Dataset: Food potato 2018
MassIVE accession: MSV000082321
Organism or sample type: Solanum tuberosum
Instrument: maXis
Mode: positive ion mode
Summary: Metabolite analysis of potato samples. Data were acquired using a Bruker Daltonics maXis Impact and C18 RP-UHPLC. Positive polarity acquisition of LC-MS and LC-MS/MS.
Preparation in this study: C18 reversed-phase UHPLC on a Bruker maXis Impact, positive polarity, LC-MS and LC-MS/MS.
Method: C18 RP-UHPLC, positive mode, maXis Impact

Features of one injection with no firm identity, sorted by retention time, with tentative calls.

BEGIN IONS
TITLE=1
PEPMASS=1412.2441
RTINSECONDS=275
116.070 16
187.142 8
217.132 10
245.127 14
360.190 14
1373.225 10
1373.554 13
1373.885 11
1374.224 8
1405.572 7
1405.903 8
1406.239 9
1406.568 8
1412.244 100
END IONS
By mass alone: 116.070 C5H10NO2+.

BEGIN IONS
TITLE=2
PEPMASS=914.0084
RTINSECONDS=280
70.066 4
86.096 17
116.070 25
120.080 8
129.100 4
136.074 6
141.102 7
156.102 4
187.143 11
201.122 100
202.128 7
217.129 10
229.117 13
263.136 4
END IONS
By mass alone: 116.070 C5H10NO2+, 86.096 C5H12N+. Often a marker: 86.096 (leucine or isoleucine immonium); isomers are possible.

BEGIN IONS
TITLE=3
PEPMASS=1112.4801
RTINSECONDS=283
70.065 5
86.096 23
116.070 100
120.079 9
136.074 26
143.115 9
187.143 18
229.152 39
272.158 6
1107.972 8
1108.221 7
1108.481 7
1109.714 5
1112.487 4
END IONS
By mass alone: 116.070 C5H10NO2+, 86.096 C5H12N+, 70.065 C4H8N+. Often a marker: 86.096 (leucine or isoleucine immonium); isomers are possible.

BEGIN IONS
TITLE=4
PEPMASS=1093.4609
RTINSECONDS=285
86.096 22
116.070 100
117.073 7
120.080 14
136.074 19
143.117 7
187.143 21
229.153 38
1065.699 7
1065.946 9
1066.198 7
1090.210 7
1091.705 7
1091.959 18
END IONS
By mass alone: 116.070 C5H10NO2+, 86.096 C5H12N+. Often a marker: 86.096 (leucine or isoleucine immonium); isomers are possible.

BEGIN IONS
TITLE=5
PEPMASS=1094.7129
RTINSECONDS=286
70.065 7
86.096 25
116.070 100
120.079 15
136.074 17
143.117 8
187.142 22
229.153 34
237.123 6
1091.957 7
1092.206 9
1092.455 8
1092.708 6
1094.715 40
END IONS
By mass alone: 116.070 C5H10NO2+, 86.096 C5H12N+, 70.065 C4H8N+. Often a marker: 86.096 (leucine or isoleucine immonium); isomers are possible.

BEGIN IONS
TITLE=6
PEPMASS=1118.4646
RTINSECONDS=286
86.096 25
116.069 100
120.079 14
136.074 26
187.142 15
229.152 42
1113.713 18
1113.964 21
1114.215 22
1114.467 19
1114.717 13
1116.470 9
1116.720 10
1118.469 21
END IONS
By mass alone: 116.069 C5H10NO2+, 86.096 C5H12N+. Often a marker: 86.096 (leucine or isoleucine immonium); isomers are possible.

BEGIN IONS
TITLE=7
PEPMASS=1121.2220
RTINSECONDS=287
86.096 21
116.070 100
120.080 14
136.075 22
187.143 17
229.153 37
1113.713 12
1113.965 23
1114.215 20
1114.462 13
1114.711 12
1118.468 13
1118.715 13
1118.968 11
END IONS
By mass alone: 116.070 C5H10NO2+, 86.096 C5H12N+. Often a marker: 86.096 (leucine or isoleucine immonium); isomers are possible.

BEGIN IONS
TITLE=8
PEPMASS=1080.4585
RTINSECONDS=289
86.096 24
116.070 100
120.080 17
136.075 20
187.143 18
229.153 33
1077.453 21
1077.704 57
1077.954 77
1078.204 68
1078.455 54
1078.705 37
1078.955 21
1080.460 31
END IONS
By mass alone: 116.070 C5H10NO2+, 86.096 C5H12N+. Often a marker: 86.096 (leucine or isoleucine immonium); isomers are possible.

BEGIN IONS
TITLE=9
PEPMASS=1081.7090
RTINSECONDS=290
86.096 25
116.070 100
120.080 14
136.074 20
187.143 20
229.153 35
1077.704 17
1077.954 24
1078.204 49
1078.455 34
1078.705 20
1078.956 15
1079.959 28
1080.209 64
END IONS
By mass alone: 116.070 C5H10NO2+, 86.096 C5H12N+. Often a marker: 86.096 (leucine or isoleucine immonium); isomers are possible.

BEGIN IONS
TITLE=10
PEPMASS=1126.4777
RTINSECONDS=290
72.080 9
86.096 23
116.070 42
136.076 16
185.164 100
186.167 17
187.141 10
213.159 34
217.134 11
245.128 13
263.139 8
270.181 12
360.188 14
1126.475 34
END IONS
By mass alone: 116.070 C5H10NO2+, 86.096 C5H12N+, 72.080 C4H10N+. Often a marker: 86.096 (leucine or isoleucine immonium); isomers are possible.

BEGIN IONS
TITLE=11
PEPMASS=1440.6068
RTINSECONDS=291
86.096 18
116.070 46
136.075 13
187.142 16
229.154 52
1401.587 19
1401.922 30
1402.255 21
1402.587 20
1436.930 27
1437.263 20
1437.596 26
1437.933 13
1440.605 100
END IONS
By mass alone: 116.070 C5H10NO2+, 86.096 C5H12N+. Often a marker: 86.096 (leucine or isoleucine immonium); isomers are possible.

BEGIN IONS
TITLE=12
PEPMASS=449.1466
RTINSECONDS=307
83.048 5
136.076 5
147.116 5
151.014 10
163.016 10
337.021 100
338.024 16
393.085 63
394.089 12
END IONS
Tentative composition C19H31O8P2+. This scan alone may not settle the call.
Chance of each structure for C19H30O8P2 [M+H]+: CC(C)(C)c1ccc(OP2(=O)OCC3(COP(=O)(O)OC3)CO2)c(C(C)(C)C)c1 (0.32); something else (0.68)
Peaks: 393.085: C15H23O8P2+; 337.021: C11H15O8P2+; 151.014: C4H8O4P+; 147.116: C11H15+; 83.048: C5H7O+

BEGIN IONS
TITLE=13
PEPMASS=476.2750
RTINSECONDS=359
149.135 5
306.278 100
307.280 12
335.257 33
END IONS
Likely the lipid LPE 18:3 (C23H42NO7P, [M+H]+).
Peaks: 335.257: C21H35O3+; 306.278: C20H36NO+

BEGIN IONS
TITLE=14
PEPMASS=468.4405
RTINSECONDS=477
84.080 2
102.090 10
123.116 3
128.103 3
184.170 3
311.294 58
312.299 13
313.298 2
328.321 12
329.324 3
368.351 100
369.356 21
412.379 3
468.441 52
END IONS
Tentatively CCCCCCCCCCCCCCCCCC(=O)OCCN1C(C)(C)CC(O)CC1(C)C or a related isomer (C29H57NO3, [M+H]+). Class: Fatty Acyls.
Chance of each structure for C29H57NO3 [M+H]+: CCCCCCCCCCCCCCCCCC(=O)OCCN1C(C)(C)CC(O)CC1(C)C (0.63); something else (0.37)
Peaks: 468.441: precursor; 368.351: C23H46NO2+; 328.321: C20H42NO2+; 311.294: C20H39O2+; 102.090: C5H12NO+

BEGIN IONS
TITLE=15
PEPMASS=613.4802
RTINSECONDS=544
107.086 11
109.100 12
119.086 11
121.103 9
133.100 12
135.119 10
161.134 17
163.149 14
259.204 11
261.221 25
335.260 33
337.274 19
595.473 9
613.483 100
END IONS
C39H65O5+; most likely C39H64O5 as [M+H]+. No structure assigned. Class: Glycerolipids. This scan alone may not settle the call.
Peaks: 613.483: precursor; 595.473: C39H63O4+; 337.274: C21H37O3+; 335.260: C21H35O3+; 261.221: C18H29O+; 259.204: C18H27O+; 163.149: C12H19+; 133.100: C10H13+; 119.086: C9H11+; 109.100: C8H13+; 107.086: C8H11+

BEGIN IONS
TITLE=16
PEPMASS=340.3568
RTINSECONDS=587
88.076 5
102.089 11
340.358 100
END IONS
C22H46NO+; most likely C22H45NO as [M+H]+. No structure assigned.
Chance of each structure for C22H45NO [M+H]+: Docosanamide, CCCCCCCCCCCCCCCCCCCCCC(N)=O (0.36); 4-octadecylmorpholine, CCCCCCCCCCCCCCCCCCN1CCOCC1 (0.07); something else (0.57)
Peaks: 340.358: precursor; 102.089: C5H12NO+; 88.076: C4H10NO+
